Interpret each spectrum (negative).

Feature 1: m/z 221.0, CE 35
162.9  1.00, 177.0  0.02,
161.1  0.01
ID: The ion is C8H5Cl2O3-. What was isolated is the M+2 isotope of that ion. Observed at 3166 s.

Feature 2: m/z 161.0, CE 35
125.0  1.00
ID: The ion is C6H3Cl2O-. Possibly formed in the source. Observed at 3162 s.

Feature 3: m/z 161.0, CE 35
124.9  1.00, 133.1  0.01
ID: Best ion formula, uncertain: C6H3Cl2O-. Possibly formed in the source. Observed at 3168 s.

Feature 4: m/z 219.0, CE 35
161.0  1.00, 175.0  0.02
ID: The ion is C8H5Cl2O3-. Observed at 3167 s.

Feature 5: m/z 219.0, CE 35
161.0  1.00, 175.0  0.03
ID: [M-H]- of C8H6Cl2O3; best candidate, uncertain: 2,4-Dichlorophenoxyacetic acid, O=C(O)COc1ccc(Cl)cc1Cl. Likely class: Benzene and substituted derivatives. Estimated probability 0.65. Observed at 3165 s.
Chance of each structure for C8H6Cl2O3 [M-H]-: 2,4-Dichlorophenoxyacetic acid, O=C(O)COc1ccc(Cl)cc1Cl (65%) | something else (35%)

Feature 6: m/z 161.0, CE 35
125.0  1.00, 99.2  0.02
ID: The ion is C6H3Cl2O-. Possibly formed in the source. Observed at 3161 s.

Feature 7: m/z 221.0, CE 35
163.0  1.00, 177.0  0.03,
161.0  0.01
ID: The ion is C8H5Cl2O3-. What was isolated is the M+2 isotope of that ion. Observed at 3173 s.

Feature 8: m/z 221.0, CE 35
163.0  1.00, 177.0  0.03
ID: The ion is C8H5Cl2O3-. What was isolated is the M+2 isotope of that ion. Observed at 3164 s.

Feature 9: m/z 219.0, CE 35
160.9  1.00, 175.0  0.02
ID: Best ion formula, uncertain: C8H5Cl2O3-. This scan alone may not settle the call. Observed at 3172 s.

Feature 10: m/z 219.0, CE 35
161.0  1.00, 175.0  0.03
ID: Tentatively 2,4-Dichlorophenoxyacetic acid, O=C(O)COc1ccc(Cl)cc1Cl or a related isomer (C8H6Cl2O3, [M-H]-). Likely class: Benzene and substituted derivatives. Estimated probability 0.66. Observed at 3162 s.
Chance of each structure for C8H6Cl2O3 [M-H]-: 2,4-Dichlorophenoxyacetic acid, O=C(O)COc1ccc(Cl)cc1Cl (32%) | something else (68%)

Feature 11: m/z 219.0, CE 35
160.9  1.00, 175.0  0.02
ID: Best ion formula, uncertain: C8H5Cl2O3-. This scan alone may not settle the call. Observed at 3174 s.

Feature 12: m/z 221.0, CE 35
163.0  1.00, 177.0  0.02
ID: The ion is C8H5Cl2O3-. What was isolated is the M+2 isotope of that ion. Observed at 3163 s.

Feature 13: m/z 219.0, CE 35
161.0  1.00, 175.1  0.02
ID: The ion is C8H5Cl2O3-. This scan alone may not settle the call. Observed at 3169 s.

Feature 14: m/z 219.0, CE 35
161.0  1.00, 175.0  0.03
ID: Best ion formula, uncertain: C8H5Cl2O3-. Observed at 3171 s.

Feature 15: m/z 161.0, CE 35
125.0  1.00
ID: The ion is C6H3Cl2O-. Possibly formed in the source. Observed at 3173 s.

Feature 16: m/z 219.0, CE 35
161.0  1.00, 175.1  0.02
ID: Best ion formula, uncertain: C8H5Cl2O3-. Observed at 3163 s.

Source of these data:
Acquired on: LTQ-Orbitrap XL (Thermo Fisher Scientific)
This injection: blank or medium control
Data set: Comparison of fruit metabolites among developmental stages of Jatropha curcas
